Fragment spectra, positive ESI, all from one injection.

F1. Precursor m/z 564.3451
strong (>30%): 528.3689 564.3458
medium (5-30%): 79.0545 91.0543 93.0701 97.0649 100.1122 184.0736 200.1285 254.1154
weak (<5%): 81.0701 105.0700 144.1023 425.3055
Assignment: Neutral losses: HCl to 528.3689. By mass alone: 144.1023 C7H14NO2+, 105.0700 C8H9+, 100.1122 C6H14N+, 97.0649 C6H9O+, 93.0701 C7H9+, 91.0543 C7H7+, 81.0701 C6H9+, 79.0545 C6H7+. tR 609 s.

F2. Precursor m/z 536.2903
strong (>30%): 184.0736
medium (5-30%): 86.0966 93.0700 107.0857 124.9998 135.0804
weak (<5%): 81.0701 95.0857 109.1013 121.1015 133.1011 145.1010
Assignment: Candidate ion formulas, none certain: C25H48NO7P2+ (97% of fragment height). If right, neutral C25H47NO7P2, [M+H]+. If C25H48NO7P2+: assigned ions: 184.0736 C5H15NO4P+, 145.1010 C11H13+, 135.0804 C9H11O+, 133.1011 C10H13+, 124.9998 C2H6O4P+, 121.1015 C9H13+, 109.1013 C8H13+, 107.0857 C8H11+, 95.0857 C7H11+, 93.0700 C7H9+, 86.0966 C5H12N+, 81.0701 C6H9+. tR 602 s.

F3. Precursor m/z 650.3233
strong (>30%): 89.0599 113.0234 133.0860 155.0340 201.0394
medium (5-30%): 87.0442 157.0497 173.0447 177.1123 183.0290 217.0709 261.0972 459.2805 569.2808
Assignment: Candidate ion formulas, none certain: C26H52NO17+ (100% of fragment height). If right, neutral C26H48O17, [M+NH4]+. If C26H52NO17+: fragment formulas: 569.2808 C25H45O14+, 459.2805 C20H43O11+, 261.0972 C11H17O7+, 217.0709 C9H13O6+, 201.0394 C8H9O6+, 183.0290 C8H7O5+, 177.1123 C8H17O4+, 173.0447 C7H9O5+, 157.0497 C7H9O4+, 155.0340 C7H7O4+, 133.0860 C6H13O3+, 113.0234 C5H5O3+, 89.0599 C4H9O2+, 87.0442 C4H7O2+. tR 255 s.

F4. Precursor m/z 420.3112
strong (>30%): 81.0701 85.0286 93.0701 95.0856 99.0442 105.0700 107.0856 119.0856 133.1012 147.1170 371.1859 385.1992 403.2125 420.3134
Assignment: Likely formula C25H38O4 ([M+NH4]+, ion C25H42NO4+). Confidence 0.83. tR 566 s.
Peak formulas, by exact mass: 420.3134 = C25H42NO4+ (precursor) | 147.1170 = C11H15+ | 133.1012 = C10H13+ | 119.0856 = C9H11+ | 107.0856 = C8H11+ | 105.0700 = C8H9+ | 99.0442 = C5H7O2+ | 95.0856 = C7H11+ | 93.0701 = C7H9+ | 85.0286 = C4H5O2+ | 81.0701 = C6H9+

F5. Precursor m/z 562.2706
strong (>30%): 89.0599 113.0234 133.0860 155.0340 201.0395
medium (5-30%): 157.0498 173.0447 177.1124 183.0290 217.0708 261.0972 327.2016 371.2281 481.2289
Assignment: Candidate ion formulas, none certain: C22H44NO15+ (100% of fragment height). If right, neutral C22H40O15, [M+NH4]+. If C22H44NO15+: fragments: 481.2289 C21H37O12+, 371.2281 C16H35O9+, 327.2016 C14H31O8+, 261.0972 C11H17O7+, 217.0708 C9H13O6+, 201.0395 C8H9O6+, 183.0290 C8H7O5+, 177.1124 C8H17O4+, 173.0447 C7H9O5+, 157.0498 C7H9O4+, 155.0340 C7H7O4+, 133.0860 C6H13O3+, 113.0234 C5H5O3+, 89.0599 C4H9O2+. tR 233 s.

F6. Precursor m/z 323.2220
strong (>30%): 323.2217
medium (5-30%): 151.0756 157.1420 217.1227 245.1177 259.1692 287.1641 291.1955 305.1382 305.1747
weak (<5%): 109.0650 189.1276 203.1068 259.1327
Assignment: Best ion formula, uncertain: C19H31O4+. Confidence 0.78. tR 422 s.
Peak formulas, by exact mass: 323.2217 = C19H31O4+ (precursor) | 291.1955 = C18H27O3+ loss of CH4O | 259.1692 = C17H23O2+ loss of C2H8O2 | 189.1276 = C13H17O+ loss of C6H14O3 | 151.0756 = C9H11O2+ loss of C10H20O2 | 109.0650 = C7H9O+
Ranked candidates for C19H30O4 [M+H]+: CC12CCC(O)CC1=CC(O)C1C2CCC2(C)C(O)C(O)CC12: 21% | not listed: 79%

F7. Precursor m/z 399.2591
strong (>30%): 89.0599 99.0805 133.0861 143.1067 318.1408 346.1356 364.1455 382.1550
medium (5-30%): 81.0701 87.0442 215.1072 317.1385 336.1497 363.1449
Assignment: Likely formula C18H38O9 ([M+H]+, ion C18H39O9+). Some main peaks are unassigned, so the spectrum may be mixed. tR 277 s.

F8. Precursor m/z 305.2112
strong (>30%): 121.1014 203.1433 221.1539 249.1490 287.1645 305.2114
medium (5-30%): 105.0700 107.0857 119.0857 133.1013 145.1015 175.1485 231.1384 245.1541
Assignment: Likely formula C19H28O3 ([M+H]+, ion C19H29O3+). Confidence 0.78. tR 539 s.
Peak formulas, by exact mass: 305.2114 = C19H29O3+ (precursor) | 249.1490 = C15H21O3+ loss of C4H8 | 245.1541 = C16H21O2+ loss of C3H8O | 231.1384 = C15H19O2+ loss of C4H10O | 221.1539 = C14H21O2+ loss of C5H8O | 203.1433 = C14H19O+ loss of C5H10O2 | 175.1485 = C13H19+ loss of C6H10O3 | 145.1015 = C11H13+ loss of C8H16O3 | 133.1013 = C10H13+ loss of C9H16O3 | 121.1014 = C9H13+ loss of C10H16O3 | 119.0857 = C9H11+ loss of C10H18O3 | 107.0857 = C8H11+ loss of C11H18O3 | 105.0700 = C8H9+

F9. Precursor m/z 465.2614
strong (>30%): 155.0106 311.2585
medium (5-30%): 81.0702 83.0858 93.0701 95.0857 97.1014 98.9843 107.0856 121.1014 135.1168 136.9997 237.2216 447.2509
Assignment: Best ion formula, uncertain: C22H42O8P+. Confidence 0.81. tR 542 s.
Peak formulas, by exact mass: 447.2509 = C22H40O7P+ loss of H2O | 311.2585 = C19H35O3+ loss of C3H7O5P | 237.2216 = C16H29O+ | 155.0106 = C3H8O5P+ | 136.9997 = C3H6O4P+ | 135.1168 = C10H15+ | 121.1014 = C9H13+ | 107.0856 = C8H11+ | 98.9843 = H4O4P+ | 97.1014 = C7H13+ | 95.0857 = C7H11+ | 93.0701 = C7H9+ | 83.0858 = C6H11+ | 81.0702 = C6H9+

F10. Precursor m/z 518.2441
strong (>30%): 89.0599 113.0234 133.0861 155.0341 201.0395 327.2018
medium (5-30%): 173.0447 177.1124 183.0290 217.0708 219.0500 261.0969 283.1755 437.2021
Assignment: By mass alone: 173.0447 C7H9O5+, 155.0341 C7H7O4+, 133.0861 C6H13O3+, 113.0234 C5H5O3+, 89.0599 C4H9O2+. Often a marker: 133.0861 (polyethylene glycol unit), 89.0599 (polyethylene glycol unit); isomers are possible. tR 221 s.

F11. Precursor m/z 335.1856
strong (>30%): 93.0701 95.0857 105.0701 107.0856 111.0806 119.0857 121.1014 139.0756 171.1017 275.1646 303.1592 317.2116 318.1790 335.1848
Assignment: Likely formula C19H26O5 ([M+H]+, ion C19H27O5+). Confidence 0.72. tR 557 s.
Peak formulas, by exact mass: 335.1848 = C19H27O5+ (precursor) | 303.1592 = C18H23O4+ loss of CH4O | 275.1646 = C17H23O3+ loss of C2H4O2 | 171.1017 = C9H15O3+ loss of C10H12O2 | 139.0756 = C8H11O2+ loss of C11H16O3 | 121.1014 = C9H13+ | 119.0857 = C9H11+ | 111.0806 = C7H11O+ | 107.0856 = C8H11+ | 105.0701 = C8H9+ | 95.0857 = C7H11+ | 93.0701 = C7H9+

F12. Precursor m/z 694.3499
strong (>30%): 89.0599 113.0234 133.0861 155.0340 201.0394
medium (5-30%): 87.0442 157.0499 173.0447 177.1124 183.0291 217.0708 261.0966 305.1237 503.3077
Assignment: Candidate ion formulas, none certain: C28H56NO18+ (97% of fragment height). If right, neutral C28H52O18, [M+NH4]+. If C28H56NO18+: fragment formulas: 503.3077 C22H47O12+, 305.1237 C13H21O8+, 261.0966 C11H17O7+, 217.0708 C9H13O6+, 201.0394 C8H9O6+, 183.0291 C8H7O5+, 177.1124 C8H17O4+, 173.0447 C7H9O5+, 157.0499 C7H9O4+, 155.0340 C7H7O4+, 133.0861 C6H13O3+, 113.0234 C5H5O3+, 89.0599 C4H9O2+, 87.0442 C4H7O2+. tR 265 s.

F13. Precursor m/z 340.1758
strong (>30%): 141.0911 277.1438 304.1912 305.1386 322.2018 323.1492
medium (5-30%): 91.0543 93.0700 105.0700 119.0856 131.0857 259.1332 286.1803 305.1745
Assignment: Likely formula C17H22O6 ([M+NH4]+, ion C17H26NO6+). Confidence 0.98. tR 366 s.
Peak formulas, by exact mass: 323.1492 = C17H23O6+ loss of NH3 | 305.1386 = C17H21O5+ loss of H2O + NH3 | 277.1438 = C16H21O4+ loss of CH5NO2 | 259.1332 = C16H19O3+ loss of CH7NO3 | 141.0911 = C8H13O2+ loss of C9H13NO4 | 131.0857 = C10H11+ | 119.0856 = C9H11+ | 105.0700 = C8H9+ | 93.0700 = C7H9+ | 91.0543 = C7H7+

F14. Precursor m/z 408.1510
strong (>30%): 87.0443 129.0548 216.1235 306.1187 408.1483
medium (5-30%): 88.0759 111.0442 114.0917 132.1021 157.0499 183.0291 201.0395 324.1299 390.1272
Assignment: Candidate ion formulas, none certain: C16H26NO11+ (86% of fragment height). By mass alone: 157.0499 C7H9O4+, 132.1021 C6H14NO2+, 129.0548 C6H9O3+, 114.0917 C6H12NO+, 111.0442 C6H7O2+, 88.0759 C4H10NO+, 87.0443 C4H7O2+. tR 59 s.

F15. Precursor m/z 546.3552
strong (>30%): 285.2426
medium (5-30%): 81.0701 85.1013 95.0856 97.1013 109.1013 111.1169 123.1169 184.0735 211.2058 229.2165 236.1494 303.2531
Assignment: Tentatively the lipid LPC 20:3 (C28H52NO7P, [M+H]+). A better scan would help confirm this. Confidence 0.52. tR 600 s.
Peak formulas, by exact mass: 303.2531 = C17H35O4+ | 285.2426 = C17H33O3+ | 229.2165 = C14H29O2+ | 211.2058 = C14H27O+ | 184.0735 = C5H15NO4P+ | 123.1169 = C9H15+ | 111.1169 = C8H15+ | 109.1013 = C8H13+ | 97.1013 = C7H13+ | 95.0856 = C7H11+ | 85.1013 = C6H13+ | 81.0701 = C6H9+

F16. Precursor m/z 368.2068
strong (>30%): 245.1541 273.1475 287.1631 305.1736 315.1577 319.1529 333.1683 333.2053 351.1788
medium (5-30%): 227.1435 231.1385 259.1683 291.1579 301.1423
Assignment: Composition C19H30NO6+; not identified further. A better scan would help confirm this. tR 480 s.

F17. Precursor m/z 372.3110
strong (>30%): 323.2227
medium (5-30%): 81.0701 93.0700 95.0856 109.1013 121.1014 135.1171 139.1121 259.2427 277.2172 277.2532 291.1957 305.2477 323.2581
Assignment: Best ion formula, uncertain: C21H42NO4+. Some main peaks are unassigned, so the spectrum may be mixed. tR 639 s.

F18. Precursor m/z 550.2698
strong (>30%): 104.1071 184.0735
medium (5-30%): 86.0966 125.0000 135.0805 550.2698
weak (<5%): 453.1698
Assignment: Candidate ion formulas, none certain: C34H36N3O4+ (91% of fragment height). By mass alone: 135.0805 C9H11O+, 104.1071 C5H14NO+, 86.0966 C5H12N+. Often a marker: 104.1071 (choline); isomers are possible. tR 567 s.

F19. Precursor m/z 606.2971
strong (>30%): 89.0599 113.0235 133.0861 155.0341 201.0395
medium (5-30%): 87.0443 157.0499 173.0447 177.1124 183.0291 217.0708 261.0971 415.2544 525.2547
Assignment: Best ion formula, uncertain: C24H48NO16+. Another ion of the same compound would help confirm this. Confidence 0.51. tR 245 s.
Peak formulas, by exact mass: 525.2547 = C23H41O13+ loss of CH7NO3 | 415.2544 = C18H39O10+ loss of C6H9NO6 | 261.0971 = C11H17O7+ | 217.0708 = C9H13O6+ | 201.0395 = C8H9O6+ | 183.0291 = C8H7O5+ | 177.1124 = C8H17O4+ | 173.0447 = C7H9O5+ | 157.0499 = C7H9O4+ | 155.0341 = C7H7O4+ | 133.0861 = C6H13O3+ | 113.0235 = C5H5O3+ | 89.0599 = C4H9O2+ | 87.0443 = C4H7O2+

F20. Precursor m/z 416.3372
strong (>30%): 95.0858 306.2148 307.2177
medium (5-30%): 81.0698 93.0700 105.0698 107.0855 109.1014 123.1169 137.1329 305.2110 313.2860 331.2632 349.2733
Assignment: Composition C23H46NO5+; not identified further. Another ion of the same compound would help confirm this. Confidence 0.91. tR 643 s.
Peak formulas, by exact mass: 349.2733 = C22H37O3+ loss of CH9NO2 | 331.2632 = C22H35O2+ loss of CH11NO3 | 137.1329 = C10H17+ | 123.1169 = C9H15+ | 109.1014 = C8H13+ | 107.0855 = C8H11+ | 105.0698 = C8H9+ | 95.0858 = C7H11+ | 93.0700 = C7H9+ | 81.0698 = C6H9+

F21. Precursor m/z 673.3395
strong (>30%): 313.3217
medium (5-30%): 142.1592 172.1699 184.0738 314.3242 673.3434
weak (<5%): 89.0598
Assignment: Composition C31H54NaO14+; not identified further. Another ion of the same compound would help confirm this. Some main peaks are unassigned, so the spectrum may be mixed. tR 547 s.

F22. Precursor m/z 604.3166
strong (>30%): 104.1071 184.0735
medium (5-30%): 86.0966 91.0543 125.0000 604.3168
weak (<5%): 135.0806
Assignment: By mass alone: 104.1071 C5H14NO+, 91.0543 C7H7+, 86.0966 C5H12N+. Often a marker: 104.1071 (choline); isomers are possible. tR 594 s.

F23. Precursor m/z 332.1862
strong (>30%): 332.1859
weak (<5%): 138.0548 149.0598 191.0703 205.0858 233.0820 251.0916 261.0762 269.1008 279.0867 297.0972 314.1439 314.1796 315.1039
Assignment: Best ion formula, uncertain: C19H26NO4+. A better scan would help confirm this. tR 45 s.

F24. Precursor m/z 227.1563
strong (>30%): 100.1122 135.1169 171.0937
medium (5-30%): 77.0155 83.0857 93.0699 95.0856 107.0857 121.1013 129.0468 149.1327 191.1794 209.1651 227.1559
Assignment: Best ion formula, uncertain: C14H24Cl+. Confidence 0.66. tR 671 s.
Peak formulas, by exact mass: 227.1559 = C14H24Cl+ (precursor) | 191.1794 = C14H23+ loss of HCl | 171.0937 = C10H16Cl+ loss of C4H8 | 149.1327 = C11H17+ loss of C3H7Cl | 135.1169 = C10H15+ loss of C4H9Cl | 129.0468 = C7H10Cl+ loss of C7H14 | 121.1013 = C9H13+ loss of C5H11Cl | 107.0857 = C8H11+ loss of C6H13Cl | 95.0856 = C7H11+ loss of C7H13Cl | 93.0699 = C7H9+ loss of C7H15Cl | 83.0857 = C6H11+ loss of C8H13Cl | 77.0155 = C3H6Cl+ loss of C11H18

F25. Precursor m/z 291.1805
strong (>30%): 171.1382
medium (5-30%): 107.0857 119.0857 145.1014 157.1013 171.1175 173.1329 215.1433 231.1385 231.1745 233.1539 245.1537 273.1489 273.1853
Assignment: Best ion formula, uncertain: C14H27O6+. Another ion of the same compound would help confirm this. Confidence 0.52. tR 524 s.
Peak formulas, by exact mass: 173.1329 = C13H17+ loss of CH10O6 | 171.1382 = C10H19O2+ loss of C4H8O4 | 171.1175 = C13H15+ loss of CH12O6 | 157.1013 = C12H13+ loss of C2H14O6 | 145.1014 = C11H13+ loss of C3H14O6 | 119.0857 = C9H11+ loss of C5H16O6 | 107.0857 = C8H11+ loss of C6H16O6

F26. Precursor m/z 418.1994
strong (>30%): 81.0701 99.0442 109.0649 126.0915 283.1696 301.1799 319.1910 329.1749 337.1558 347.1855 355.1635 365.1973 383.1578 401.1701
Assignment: By mass alone: 126.0915 C7H12NO+, 109.0649 C7H9O+, 99.0442 C5H7O2+, 81.0701 C6H9+. tR 540 s.

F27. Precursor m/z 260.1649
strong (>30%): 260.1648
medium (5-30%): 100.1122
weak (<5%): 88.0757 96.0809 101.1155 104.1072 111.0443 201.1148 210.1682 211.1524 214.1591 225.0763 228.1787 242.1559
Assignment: Best ion formula, uncertain: C16H22NO2+. A better scan would help confirm this. Confidence 0.75. tR 44 s.
Peak formulas, by exact mass: 260.1648 = C16H22NO2+ (precursor) | 214.1591 = C15H20N+ loss of CH2O2 | 201.1148 = C13H15NO+• | 111.0443 = C6H7O2+ loss of C10H15N | 104.1072 = C5H14NO+ loss of C11H8O | 100.1122 = C6H14N+ loss of C10H8O2 | 96.0809 = C6H10N+ loss of C10H12O2 | 88.0757 = C4H10NO+ loss of C12H12O

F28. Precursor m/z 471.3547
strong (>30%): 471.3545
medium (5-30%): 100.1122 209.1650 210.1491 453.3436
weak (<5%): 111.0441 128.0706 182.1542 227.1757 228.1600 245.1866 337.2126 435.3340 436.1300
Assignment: [M+H]+ of C24H46N4O5; a weak lead is NCCCCCCNC(=O)CCCCC(=O)NCCCCCCNC(=O)CCCCC(=O)O or something close to it. Confidence 0.52. tR 44 s.
Peak formulas, by exact mass: 471.3545 = C24H47N4O5+ (precursor) | 453.3436 = C24H45N4O4+ loss of H2O | 435.3340 = C24H43N4O3+ loss of 2 H2O | 245.1866 = C12H25N2O3+ | 228.1600 = C12H22NO3+ | 227.1757 = C12H23N2O2+ | 210.1491 = C12H20NO2+ | 209.1650 = C12H21N2O+ | 182.1542 = C11H20NO+ | 128.0706 = C6H10NO2+ | 111.0441 = C6H7O2+ | 100.1122 = C6H14N+
Ranked candidates for C24H46N4O5 [M+H]+: NCCCCCCNC(=O)CCCCC(=O)NCCCCCCNC(=O)CCCCC(=O)O: 40% | not listed: 60%

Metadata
Source given for the study: Ocean Environmental Samples
Instrument: Q Exactive
Study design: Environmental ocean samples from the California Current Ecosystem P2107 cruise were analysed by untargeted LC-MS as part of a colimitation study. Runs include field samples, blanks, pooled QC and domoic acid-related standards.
Run details: method: Q Exactive
Dataset: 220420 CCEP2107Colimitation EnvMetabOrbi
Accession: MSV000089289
